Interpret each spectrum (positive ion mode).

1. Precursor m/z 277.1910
94.0657  50 <C6H8N+> / 175.0870  264 <C10H11N2O+> / 176.0708  140 <C10H10NO2+> / 193.0975  420 <C10H13N2O2+ (loss of C6H12)> / 213.1277  39 <C15H17O+ (loss of CH8N2O)> / 217.1218  38 <C14H17O2+ (loss of C2H8N2)> / 231.1375  55 <C15H19O2+ (loss of CH6N2)> / 259.0971  66 / 259.1332  70 / 277.1913  999 <C16H25N2O2+ precursor>
Likely formula C16H24N2O2 ([M+H]+, ion C16H25N2O2+). Estimated probability 0.75. Retention 5.7 min.

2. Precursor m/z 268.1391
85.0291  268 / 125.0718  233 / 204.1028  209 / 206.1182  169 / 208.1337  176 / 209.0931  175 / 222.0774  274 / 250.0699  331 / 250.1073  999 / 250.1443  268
Ion formula probably C10H22NO7+. This spectrum alone may not be enough to confirm it. Retention 2.3 min.

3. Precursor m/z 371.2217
81.0704  27 <C6H9+> / 95.0861  35 <C7H11+> / 107.0862  32 <C8H11+> / 109.1017  34 <C8H13+> / 119.0858  28 <C9H11+> / 121.1017  26 <C9H13+> / 180.1147  34 <C11H16O2+•> / 268.2636  211 / 353.2108  43 <C23H29O3+ (loss of H2O)> / 371.2221  999 <C23H31O4+ precursor>
Composition C23H31O4+; not identified further. Estimated probability 1.00. Retention 9.6 min.

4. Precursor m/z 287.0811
79.0549  48 <C6H7+> / 81.0705  82 <C6H9+> / 97.0054  133 <CH6O3P+> / 99.0810  73 <C6H11O+> / 135.0206  55 <C4H8O3P+> / 177.0676  999 <C7H14O3P+ (piece *CC1(CC)COP(C)(=O)OC1)> / 269.0920  131 / 287.0806  192 <C9H21O6P2+ precursor>
Likely CCC1(COP(C)(=O)OC)COP(C)(=O)OC1 (C9H20O6P2, [M+H]+). Class: Organooxygen compounds. Estimated probability 0.75. Retention 3.8 min.
Possible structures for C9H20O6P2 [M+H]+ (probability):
  CCC1(COP(C)(=O)OC)COP(C)(=O)OC1 (0.75)
  something else (0.25)

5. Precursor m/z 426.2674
85.1018  62 <C6H13+> / 89.0603  152 / 124.1125  44 <C8H14N+> / 264.2326  43 <C17H30NO+> / 328.3000  176 <C23H38N+ (loss of H2O4S)> / 346.3105  999 <C23H40NO+ (loss of SO3)>
Ion formula probably C23H40NO4S+. Estimated probability 0.85. Retention 9.7 min.

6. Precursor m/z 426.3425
89.0603  999 <C4H9O2+> / 113.1329  87 <C8H17+> / 131.1068  92 <C7H15O2+> / 133.0860  173 <C6H13O3+> / 157.1588  93 <C10H21O+> / 201.1850  183 <C12H25O2+> / 245.2111  137 / 328.3000  138 / 346.3105  892 / 409.3160  108 <C21H45O7+ (loss of NH3)>
Likely formula C21H44O7 ([M+NH4]+, ion C21H48NO7+). Class: Organooxygen compounds. Estimated probability 0.79. Retention 9.7 min.

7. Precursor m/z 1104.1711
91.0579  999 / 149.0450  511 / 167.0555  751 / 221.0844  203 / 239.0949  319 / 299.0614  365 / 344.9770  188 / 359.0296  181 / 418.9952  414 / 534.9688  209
Reads as siloxane background ion. Estimated probability 0.95. Retention 12.7 min.

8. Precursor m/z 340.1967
87.0447  282 <C4H7O2+> / 89.0603  342 <C4H9O2+> / 103.0395  999 <C4H7O3+> / 131.0705  127 <C6H11O3+> / 133.0861  346 <C6H13O3+> / 147.0655  131 <C6H11O4+> / 305.1034  100 / 305.1392  72 / 322.1335  83 / 323.1121  80
Tentatively 1,4,7,10,13,16,19-heptaoxacyclohenicosan-2-one, O=C1COCCOCCOCCOCCOCCOCCO1 (C14H26O8, [M+NH4]+). Estimated probability 0.60. Retention 4.3 min.
Possible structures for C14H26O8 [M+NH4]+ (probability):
  1,4,7,10,13,16,19-heptaoxacyclohenicosan-2-one, O=C1COCCOCCOCCOCCOCCOCCO1 (0.60)
  something else (0.40)

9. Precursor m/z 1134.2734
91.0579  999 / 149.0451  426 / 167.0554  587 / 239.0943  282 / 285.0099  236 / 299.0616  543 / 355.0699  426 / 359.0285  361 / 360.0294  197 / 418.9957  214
Reads as siloxane background ion. Estimated probability 0.95. Retention 12.7 min.

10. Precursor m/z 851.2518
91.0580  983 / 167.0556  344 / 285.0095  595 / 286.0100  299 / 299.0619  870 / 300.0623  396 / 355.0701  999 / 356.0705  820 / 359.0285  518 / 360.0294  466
Reads as siloxane background ion. Estimated probability 0.95. Retention 11.4 min.

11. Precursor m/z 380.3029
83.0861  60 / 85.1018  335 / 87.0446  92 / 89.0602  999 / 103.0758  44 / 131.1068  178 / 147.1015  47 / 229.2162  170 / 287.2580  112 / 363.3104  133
By mass alone: 131.1068 C7H15O2+, 89.0602 C4H9O2+, 87.0446 C4H7O2+, 85.1018 C6H13+, 83.0861 C6H11+. No confident formula. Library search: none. Retention 10.7 min.

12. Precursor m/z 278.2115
91.0548  385 <C7H7+> / 119.0859  128 <C9H11+> / 158.1178  20 <C8H16NO2+> / 186.1490  188 <C10H20NO2+ (loss of C7H8)> / 232.0959  24 / 260.0598  21 / 260.0940  19 / 260.1284  36 / 260.1652  19 / 278.2115  999 <C17H28NO2+ precursor>
Likely formula C17H28NO2 ([M]+, ion C17H28NO2+). Estimated probability 0.85. Retention 5.3 min.
Possible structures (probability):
  C[N+](C)(CCCCCCCC(=O)O)Cc1ccccc1 as [M]+ (in silico) (0.18)
  10-(benzylamino)decanoic acid, O=C(O)CCCCCCCCCNCc1ccccc1 as [M+H]+ (0.04)
  something else (0.78)

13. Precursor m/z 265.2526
81.0706  427 <C6H9+> / 83.0862  360 <C6H11+> / 95.0861  455 <C7H11+> / 97.1016  325 <C7H13+> / 109.1016  294 <C8H13+> / 135.1171  324 <C10H15+> / 224.0639  448 / 226.0435  770 / 247.2420  359 <C18H31+ (loss of H2O)> / 265.2526  999 <C18H33O+ precursor>
Composition C18H33O+; not identified further. Estimated probability 1.00. Retention 11.2 min.

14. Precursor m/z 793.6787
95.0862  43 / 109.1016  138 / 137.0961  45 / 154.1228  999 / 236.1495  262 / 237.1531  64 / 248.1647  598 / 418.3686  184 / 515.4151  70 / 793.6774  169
By mass alone: 154.1228 C9H16NO+, 109.1016 C8H13+. No confident formula. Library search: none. Retention 12.9 min.

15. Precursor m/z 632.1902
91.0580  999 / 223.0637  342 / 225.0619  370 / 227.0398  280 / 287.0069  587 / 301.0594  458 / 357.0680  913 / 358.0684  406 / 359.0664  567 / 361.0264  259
No confident formula. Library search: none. Retention 11.5 min.

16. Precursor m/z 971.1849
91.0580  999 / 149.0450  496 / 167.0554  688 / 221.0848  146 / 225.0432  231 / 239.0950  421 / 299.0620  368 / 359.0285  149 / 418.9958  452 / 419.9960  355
By mass alone: 149.0450 C5H9O5+. No confident formula. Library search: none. Retention 12.2 min.

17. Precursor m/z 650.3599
87.0447  219 <C4H7O2+> / 89.0603  248 <C4H9O2+> / 103.0395  600 <C4H7O3+> / 117.0550  999 <C5H9O3+> / 127.0761  57 <C7H11O2+> / 131.0709  44 <C6H11O3+> / 133.0861  174 <C6H13O3+> / 147.0656  46 <C6H11O4+> / 161.0812  79 <C7H13O4+> / 177.1123  41 <C8H17O4+>
Tentatively COC(=O)COCCOCCOCCOCCOCCOCCOCCOCCOCCOCCOCCOCC(=O)O (C27H52O16, [M+NH4]+). Class: Carboxylic acids and derivatives. Estimated probability 0.70. Retention 5.4 min.
Possible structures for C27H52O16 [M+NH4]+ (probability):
  COC(=O)COCCOCCOCCOCCOCCOCCOCCOCCOCCOCCOCCOCC(=O)O (0.70)
  something else (0.30)

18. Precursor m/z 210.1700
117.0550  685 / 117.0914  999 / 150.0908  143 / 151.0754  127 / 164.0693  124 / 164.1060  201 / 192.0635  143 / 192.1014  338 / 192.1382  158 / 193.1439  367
Likely formula C9H20O4 ([M+NH4]+, ion C9H24NO4+). Retention 3.8 min.

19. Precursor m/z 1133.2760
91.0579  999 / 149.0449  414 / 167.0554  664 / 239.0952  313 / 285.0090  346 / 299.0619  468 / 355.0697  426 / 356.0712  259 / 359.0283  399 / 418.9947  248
Reads as siloxane background ion. Estimated probability 0.95. Retention 12.6 min.

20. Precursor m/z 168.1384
94.0657  45 <C6H8N+ (loss of C4H10O)> / 123.1047  46 / 126.0553  91 / 126.0917  58 <C7H12NO+ (loss of C3H6)> / 136.1123  58 <C9H14N+ (loss of CH4O)> / 140.0707  56 / 150.0916  55 / 150.1279  139 <C10H16N+ (loss of H2O)> / 151.1357  62 / 168.1384  999 <C10H18NO+ precursor>
Likely formula C10H17NO ([M+H]+, ion C10H18NO+). Estimated probability 0.82. Retention 2.4 min.
Possible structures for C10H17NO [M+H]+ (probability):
  Buccoxime, CC12CCCC(C)(CC1)C2=NO (0.07)
  CC1=CC(=NO)C(C(C)C)CC1 (0.03)
  something else (0.90)

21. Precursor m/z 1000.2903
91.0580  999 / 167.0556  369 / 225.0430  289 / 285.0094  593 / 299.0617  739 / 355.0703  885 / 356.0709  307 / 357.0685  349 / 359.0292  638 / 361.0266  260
Reads as siloxane background ion. Estimated probability 0.95. Retention 13.0 min.

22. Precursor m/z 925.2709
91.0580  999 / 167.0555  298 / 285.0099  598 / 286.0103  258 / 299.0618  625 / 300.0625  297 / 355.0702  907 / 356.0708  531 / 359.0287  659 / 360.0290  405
Reads as siloxane background ion. Estimated probability 0.95. Retention 12.9 min.

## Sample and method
Source given for the study: environmental samples
MS platform: Q Exactive
Preparation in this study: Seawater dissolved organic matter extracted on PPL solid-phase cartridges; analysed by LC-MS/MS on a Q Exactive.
Setting: coastal survey (SMART)
Material: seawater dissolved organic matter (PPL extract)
Extract: PPL solid phase extraction
Project: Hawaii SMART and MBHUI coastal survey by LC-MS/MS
Tags: DOM, Hawaii, Non-targeted LC-MS/MS
